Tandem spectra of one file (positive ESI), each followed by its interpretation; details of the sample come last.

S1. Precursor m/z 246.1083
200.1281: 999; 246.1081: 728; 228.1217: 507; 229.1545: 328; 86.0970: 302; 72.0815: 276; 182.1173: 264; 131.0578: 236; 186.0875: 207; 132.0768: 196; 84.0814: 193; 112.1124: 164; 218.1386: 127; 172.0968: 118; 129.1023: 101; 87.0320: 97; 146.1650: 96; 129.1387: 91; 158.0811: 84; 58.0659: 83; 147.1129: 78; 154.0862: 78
Composition C9H16N3O5+; not identified further. A better scan would help confirm this. It comes off at 0.4 min.

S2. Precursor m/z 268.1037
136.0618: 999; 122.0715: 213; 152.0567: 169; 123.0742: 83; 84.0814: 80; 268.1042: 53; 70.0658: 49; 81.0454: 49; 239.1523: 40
[M+H]+ of C10H13N5O4; a weak lead is Adenosine, Nc1ncnc2c1ncn2C1OC(CO)C(O)C1O or something close to it. Confidence 0.56. It comes off at 0.4 min.
Peak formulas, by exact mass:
  70.0658 = C4H8N+ (loss of C6H6N4O4)
  81.0454 = C4H5N2+ (loss of C6H9N3O4)
  84.0814 = C5H10N+ (loss of C5H4N4O4)
  122.0715 = C6H8N3+ (loss of C4H6N2O4)
  136.0618 = C5H6N5+ (loss of C5H8O4)
  152.0567 = C5H6N5O+ (loss of C5H8O3)
  268.1042 = C10H14N5O4+ (precursor)
Possible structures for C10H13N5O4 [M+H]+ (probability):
  Adenosine, Nc1ncnc2c1ncn2C1OC(CO)C(O)C1O: 26%
  other: 74%

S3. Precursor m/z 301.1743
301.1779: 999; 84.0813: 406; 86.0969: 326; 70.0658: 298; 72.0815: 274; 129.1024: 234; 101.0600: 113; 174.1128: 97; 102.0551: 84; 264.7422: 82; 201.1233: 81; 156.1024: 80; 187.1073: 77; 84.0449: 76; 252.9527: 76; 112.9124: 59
Ion formula probably C14H25N2O5+. A better scan would help confirm this. Confidence 0.75. It comes off at 0.6 min.
Peak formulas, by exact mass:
  70.0658 = C4H8N+
  72.0815 = C4H10N+
  84.0449 = C4H6NO+
  84.0813 = C5H10N+
  86.0969 = C5H12N+
  101.0600 = C5H9O2+
  102.0551 = C4H8NO2+ (loss of C10H17NO3)
  129.1024 = C6H13N2O+ (loss of C8H12O4)
  156.1024 = C8H14NO2+ (loss of C6H11NO3)
  174.1128 = C8H16NO3+ (loss of C6H9NO2)
  187.1073 = C8H15N2O3+ (loss of C6H10O2)
  201.1233 = C9H17N2O3+ (loss of C5H8O2)
  301.1779 = C14H25N2O5+ (precursor)

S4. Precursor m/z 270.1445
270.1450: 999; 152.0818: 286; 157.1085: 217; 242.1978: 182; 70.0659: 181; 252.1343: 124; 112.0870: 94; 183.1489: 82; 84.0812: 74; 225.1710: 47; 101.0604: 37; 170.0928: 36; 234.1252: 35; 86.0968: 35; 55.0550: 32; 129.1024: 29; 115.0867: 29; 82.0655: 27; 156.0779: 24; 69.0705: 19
Ion formula probably C12H20N3O4+. Another ion of the same compound would help confirm this. Confidence 0.70. It comes off at 0.6 min.
Peak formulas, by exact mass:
  55.0550 = C4H7+
  69.0705 = C5H9+
  70.0659 = C4H8N+
  82.0655 = C5H8N+ (loss of C7H12N2O4)
  84.0812 = C5H10N+ (loss of C7H10N2O4)
  86.0968 = C5H12N+ (loss of C7H8N2O4)
  101.0604 = C5H9O2+ (loss of C7H11N3O2)
  112.0870 = C5H10N3+ (loss of C7H10O4)
  115.0867 = C5H11N2O+ (loss of C7H9NO3)
  129.1024 = C6H13N2O+ (loss of C6H7NO3)
  152.0818 = C7H10N3O+ (loss of C5H10O3)
  156.0779 = C6H10N3O2+ (loss of C6H10O2)
  170.0928 = C7H12N3O2+ (loss of C5H8O2)
  183.1489 = C10H19N2O+ (loss of C2HNO3)
  234.1252 = C12H16N3O2+ (loss of 2 H2O)
  252.1343 = C12H18N3O3+ (loss of H2O)
  270.1450 = C12H20N3O4+ (precursor)

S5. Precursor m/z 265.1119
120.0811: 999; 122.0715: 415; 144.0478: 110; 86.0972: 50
Likely Thiamine, Cc1ncc(C[n+]2csc(CCO)c2C)c(N)n1 (C12H17N4OS, [M]+). Confidence 0.83. It comes off at 1.5 min.
Peak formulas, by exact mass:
  86.0972 = C5H12N+ (loss of C7H5N3OS)
  120.0811 = C8H10N+ (loss of C4H7N3OS)
  122.0715 = C6H8N3+ (piece *Cc1cnc(C)nc1N)
  144.0478 = C6H10NOS+ (loss of C6H7N3)
Possible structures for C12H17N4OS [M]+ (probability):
  Thiamine, Cc1ncc(C[n+]2csc(CCO)c2C)c(N)n1: 83%
  other: 17%

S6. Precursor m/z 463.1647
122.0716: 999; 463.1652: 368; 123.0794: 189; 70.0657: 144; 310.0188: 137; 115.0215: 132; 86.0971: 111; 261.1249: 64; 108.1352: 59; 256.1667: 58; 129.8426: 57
Fragments with one fitting formula: 122.0716 C6H8N3+, 86.0971 C5H12N+, 70.0657 C4H8N+. Tentative formulas, best first: C21H27N4O6S+ 0.20. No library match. It comes off at 2.0 min.

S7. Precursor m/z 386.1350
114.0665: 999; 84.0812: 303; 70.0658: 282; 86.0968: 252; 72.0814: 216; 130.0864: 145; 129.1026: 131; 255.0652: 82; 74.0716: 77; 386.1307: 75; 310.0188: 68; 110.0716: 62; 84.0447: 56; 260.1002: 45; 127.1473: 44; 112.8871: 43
Fragments with one fitting formula: 130.0864 C6H12NO2+, 129.1026 C6H13N2O+, 114.0665 C4H8N3O+, 110.0716 C5H8N3+, 86.0968 C5H12N+, 84.0812 C5H10N+, 84.0447 C4H6NO+, 74.0716 C2H8N3+, 72.0814 C4H10N+, 70.0658 C4H8N+. Tentative formulas, best first: C19H20N3O6+ 0.46. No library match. It comes off at 2.1 min.

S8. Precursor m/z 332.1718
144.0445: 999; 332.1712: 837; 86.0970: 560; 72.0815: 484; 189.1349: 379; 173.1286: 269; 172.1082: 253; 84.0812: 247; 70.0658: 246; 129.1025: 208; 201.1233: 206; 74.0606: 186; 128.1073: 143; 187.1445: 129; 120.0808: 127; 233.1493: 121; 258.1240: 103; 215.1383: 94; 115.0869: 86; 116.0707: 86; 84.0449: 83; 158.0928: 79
Tentative formulas, best first: C16H22N5O3+ 0.57. If right, neutral C16H21N5O3, [M+H]+. Assuming C16H22N5O3+: fragments: 258.1240 C14H16N3O2+, 201.1233 C9H17N2O3+, 189.1349 C7H17N4O2+, 173.1286 C8H17N2O2+, 172.1082 C7H14N3O2+, 158.0928 C6H12N3O2+, 144.0445 C9H6NO+, 129.1025 C6H13N2O+, 128.1073 C7H14NO+, 120.0808 C8H10N+, 116.0707 C5H10NO2+, 115.0869 C5H11N2O+, 86.0970 C5H12N+, 84.0812 C5H10N+, 84.0449 C4H6NO+, 74.0606 C3H8NO+, 72.0815 C4H10N+, 70.0658 C4H8N+. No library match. It comes off at 2.2 min.

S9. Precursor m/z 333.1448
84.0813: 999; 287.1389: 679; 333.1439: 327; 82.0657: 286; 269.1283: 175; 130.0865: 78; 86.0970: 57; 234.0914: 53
Tentative formulas, best first: C17H21N2O5+ 0.90. If right, neutral C17H20N2O5, [M+H]+. Assuming C17H21N2O5+: fragments: 287.1389 C16H19N2O3+, 269.1283 C16H17N2O2+, 234.0914 C16H12NO+, 130.0865 C6H12NO2+, 86.0970 C5H12N+, 84.0813 C5H10N+, 82.0657 C5H8N+. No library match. It comes off at 2.2 min.

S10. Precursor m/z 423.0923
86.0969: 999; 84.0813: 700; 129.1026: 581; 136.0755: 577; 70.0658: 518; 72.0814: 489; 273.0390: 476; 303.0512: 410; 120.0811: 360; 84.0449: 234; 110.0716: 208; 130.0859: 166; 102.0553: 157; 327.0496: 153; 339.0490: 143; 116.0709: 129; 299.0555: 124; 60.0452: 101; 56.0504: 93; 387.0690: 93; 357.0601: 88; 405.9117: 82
Fragments with one fitting formula: 129.1026 C6H13N2O+, 120.0811 C8H10N+, 116.0709 C5H10NO2+, 110.0716 C5H8N3+, 102.0553 C4H8NO2+, 86.0969 C5H12N+, 84.0813 C5H10N+, 84.0449 C4H6NO+, 72.0814 C4H10N+, 70.0658 C4H8N+, 60.0452 C2H6NO+. Tentative formulas, best first: C12H19N6O9S+ 0.09. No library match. It comes off at 2.4 min.

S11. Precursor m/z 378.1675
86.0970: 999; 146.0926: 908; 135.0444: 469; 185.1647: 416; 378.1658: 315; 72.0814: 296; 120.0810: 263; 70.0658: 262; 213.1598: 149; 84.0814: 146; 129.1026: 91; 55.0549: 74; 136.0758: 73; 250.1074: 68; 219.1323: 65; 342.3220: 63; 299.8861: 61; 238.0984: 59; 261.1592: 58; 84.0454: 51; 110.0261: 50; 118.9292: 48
Fragments with one fitting formula: 146.0926 C5H12N3O2+, 129.1026 C6H13N2O+, 120.0810 C8H10N+, 86.0970 C5H12N+, 84.0814 C5H10N+, 72.0814 C4H10N+, 70.0658 C4H8N+, 55.0549 C4H7+. No confident formula. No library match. It comes off at 2.8 min.

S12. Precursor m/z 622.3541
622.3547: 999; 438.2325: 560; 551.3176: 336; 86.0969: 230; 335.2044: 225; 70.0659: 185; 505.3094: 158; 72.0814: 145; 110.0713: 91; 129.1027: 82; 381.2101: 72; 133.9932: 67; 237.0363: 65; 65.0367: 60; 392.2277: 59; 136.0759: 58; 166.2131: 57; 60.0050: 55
C27H49N7NaO8+; most likely C27H49N7O8 as [M+Na]+. No structure assigned. Another ion of the same compound would help confirm this. Confidence 0.86. It comes off at 2.8 min.
Peak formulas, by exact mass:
  70.0659 = C4H8N+
  72.0814 = C4H10N+
  86.0969 = C5H12N+
  110.0713 = C5H8N3+
  129.1027 = C6H13N2O+
  136.0759 = C8H10NO+
  622.3547 = C27H49N7NaO8+ (precursor)

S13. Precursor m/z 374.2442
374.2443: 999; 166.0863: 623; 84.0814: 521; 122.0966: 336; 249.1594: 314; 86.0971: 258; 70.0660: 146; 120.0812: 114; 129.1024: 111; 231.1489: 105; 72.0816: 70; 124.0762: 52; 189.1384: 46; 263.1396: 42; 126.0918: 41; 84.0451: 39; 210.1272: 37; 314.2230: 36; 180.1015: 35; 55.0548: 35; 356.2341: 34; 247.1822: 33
Ion formula probably C21H32N3O3+. A better scan would help confirm this. Confidence 0.68. It comes off at 2.8 min.
Peak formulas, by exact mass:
  55.0548 = C4H7+
  70.0660 = C4H8N+
  72.0816 = C4H10N+
  84.0451 = C4H6NO+
  84.0814 = C5H10N+
  86.0971 = C5H12N+
  120.0812 = C8H10N+
  122.0966 = C8H12N+
  124.0762 = C7H10NO+
  126.0918 = C7H12NO+
  129.1024 = C6H13N2O+
  166.0863 = C9H12NO2+
  180.1015 = C10H14NO2+ (loss of C11H18N2O)
  189.1384 = C12H17N2+ (loss of C9H15NO3)
  210.1272 = C15H16N+ (loss of C6H16N2O3)
  231.1489 = C14H19N2O+ (loss of C7H13NO2)
  247.1822 = C15H23N2O+ (loss of C6H9NO2)
  249.1594 = C14H21N2O2+ (loss of C7H11NO)
  263.1396 = C14H19N2O3+ (loss of C7H13N)
  314.2230 = C19H28N3O+ (loss of C2H4O2)
  356.2341 = C21H30N3O2+ (loss of H2O)
  374.2443 = C21H32N3O3+ (precursor)

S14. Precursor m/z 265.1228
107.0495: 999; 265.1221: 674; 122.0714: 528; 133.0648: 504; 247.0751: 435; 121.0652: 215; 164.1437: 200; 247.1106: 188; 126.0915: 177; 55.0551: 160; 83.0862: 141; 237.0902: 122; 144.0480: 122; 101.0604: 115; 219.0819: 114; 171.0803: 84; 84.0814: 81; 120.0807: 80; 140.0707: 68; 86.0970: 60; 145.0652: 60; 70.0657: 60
Possibly a dimer of the ion at 133.0648. Precursor loses C2H6O to 219.0819. Fragments with one fitting formula: 126.0915 C7H12NO+, 122.0714 C6H8N3+, 121.0652 C8H9O+, 120.0807 C8H10N+, 107.0495 C7H7O+, 101.0604 C5H9O2+, 86.0970 C5H12N+, 84.0814 C5H10N+, 83.0862 C6H11+, 70.0657 C4H8N+, 55.0551 C4H7+. No confident formula. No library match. It comes off at 2.9 min.

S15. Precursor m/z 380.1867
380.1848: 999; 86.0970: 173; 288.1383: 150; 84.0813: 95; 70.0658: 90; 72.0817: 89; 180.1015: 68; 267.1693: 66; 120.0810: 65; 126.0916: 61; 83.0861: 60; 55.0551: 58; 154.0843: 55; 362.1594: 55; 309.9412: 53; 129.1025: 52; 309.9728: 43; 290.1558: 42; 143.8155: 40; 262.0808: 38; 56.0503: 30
Fragments with one fitting formula: 129.1025 C6H13N2O+, 126.0916 C7H12NO+, 120.0810 C8H10N+, 86.0970 C5H12N+, 84.0813 C5H10N+, 83.0861 C6H11+, 72.0817 C4H10N+, 70.0658 C4H8N+, 56.0503 C3H6N+, 55.0551 C4H7+. No confident formula. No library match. It comes off at 2.9 min.

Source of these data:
Species: Homo sapiens
Mass spectrometer: Q Exactive
Study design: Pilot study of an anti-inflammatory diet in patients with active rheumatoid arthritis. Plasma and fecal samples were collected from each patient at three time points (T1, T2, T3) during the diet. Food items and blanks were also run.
Time: visit T2
Treatment: anti-inflammatory diet
Extract: methanol-water (1:1)
Material: feces
Clinical group: rheumatoid arthritis
Method: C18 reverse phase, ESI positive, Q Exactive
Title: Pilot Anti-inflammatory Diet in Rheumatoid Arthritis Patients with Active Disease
Tags: rheumatoid arthritis, diet
